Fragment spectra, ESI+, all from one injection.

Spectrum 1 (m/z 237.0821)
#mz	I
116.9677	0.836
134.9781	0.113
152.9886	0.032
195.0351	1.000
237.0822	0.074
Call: Reads as calcium adduct ion (CaC8H21O3S+). Retention time: 756 s.

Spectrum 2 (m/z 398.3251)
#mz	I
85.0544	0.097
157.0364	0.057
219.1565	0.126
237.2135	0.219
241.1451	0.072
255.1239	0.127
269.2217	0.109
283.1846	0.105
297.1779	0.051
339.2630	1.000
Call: Tentative composition C23H44NO4+. A better scan would help confirm this. Much of the strong signal is not assigned to this ion. Retention time: 762 s.

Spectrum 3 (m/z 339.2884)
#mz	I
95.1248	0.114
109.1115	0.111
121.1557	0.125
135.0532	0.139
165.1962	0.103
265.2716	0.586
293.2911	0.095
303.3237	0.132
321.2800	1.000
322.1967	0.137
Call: The ion is C21H39O3+. A better scan would help confirm this. Retention time: 766 s.

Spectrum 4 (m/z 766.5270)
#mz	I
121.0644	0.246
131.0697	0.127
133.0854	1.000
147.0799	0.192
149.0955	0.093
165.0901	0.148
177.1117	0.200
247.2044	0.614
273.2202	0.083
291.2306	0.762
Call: Fragment formulas: 291.2306 C19H31O2+, 133.0854 C6H13O3+. Tentatively CCCCCCCCCc1ccc(OCCOCCOCCOCCOCCOCCOCCOCCOCCOCCOCCOCCO)cc1 or a related isomer (C39H72O13, [M+NH4]+). Retention time: 773 s.
Candidates for C39H72O13 [M+NH4]+, with the chance of each: CCCCCCCCCc1ccc(OCCOCCOCCOCCOCCOCCOCCOCCOCCOCCOCCOCCO)cc1, p=29%; CCC(C)CCC(CC)c1ccc(OCCOCCOCCOCCOCCOCCOCCOCCOCCOCCOCCOCCO)cc1, p=4%; CCCCCCC(C)(C)c1ccc(OCCOCCOCCOCCOCCOCCOCCOCCOCCOCCOCCOCCO)cc1, p=3%; other, p=64%

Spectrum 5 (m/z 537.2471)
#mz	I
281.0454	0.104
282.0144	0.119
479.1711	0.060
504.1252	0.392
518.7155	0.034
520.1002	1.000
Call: Reads as siloxane background ion. A better scan would help confirm this. Retention time: 778 s.

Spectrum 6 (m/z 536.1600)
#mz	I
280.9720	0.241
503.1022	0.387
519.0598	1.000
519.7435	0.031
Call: Reads as siloxane background ion. A better scan would help confirm this. Retention time: 780 s.

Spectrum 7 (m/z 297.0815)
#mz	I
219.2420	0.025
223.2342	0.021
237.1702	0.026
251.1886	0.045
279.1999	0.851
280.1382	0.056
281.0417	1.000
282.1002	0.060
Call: Reads as siloxane background ion. A better scan would help confirm this. Retention time: 781 s.

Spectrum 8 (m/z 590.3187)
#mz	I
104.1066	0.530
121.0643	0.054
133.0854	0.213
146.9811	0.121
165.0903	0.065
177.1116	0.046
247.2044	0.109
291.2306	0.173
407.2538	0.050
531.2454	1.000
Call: Neutral losses: C3H9N to 531.2454. Fragment formulas: 531.2454 C27H41NaO7P+, 104.1066 C5H14NO+. Likely the lipid LPC 22:6 (C30H50NO7P, [M+Na]+). Retention time: 781 s.

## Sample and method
Sample origin: Mus musculus
Mass spectrometer: LTQ Orbitrap Velos
Time: 4 days
Method: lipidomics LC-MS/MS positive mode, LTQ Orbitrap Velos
Material: lung
Project: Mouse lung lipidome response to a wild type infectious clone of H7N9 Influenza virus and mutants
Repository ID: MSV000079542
